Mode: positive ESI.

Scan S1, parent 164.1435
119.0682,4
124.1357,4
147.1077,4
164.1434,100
Ion formula probably C11H18N+. RT 1.0 min.

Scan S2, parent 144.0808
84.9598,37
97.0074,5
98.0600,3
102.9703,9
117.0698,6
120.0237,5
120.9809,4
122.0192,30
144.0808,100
Ion formula probably C10H10N+. May be an in-source fragment. RT 1.0 min.

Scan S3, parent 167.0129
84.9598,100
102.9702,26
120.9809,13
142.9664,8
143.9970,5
Reads as inorganic or metal-containing ion. RT 1.0 min.

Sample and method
Source: Homo sapiens
Instrument: Q Exactive
Sample metadata: material: blood plasma; time: Visit2; clinical group: healthy baseline; method: C18 positive mode Q Exactive; extract: methanol-water (4:1); sampling clock time: 8:05
Dataset: ONR Primary - Human-Plasma
MassIVE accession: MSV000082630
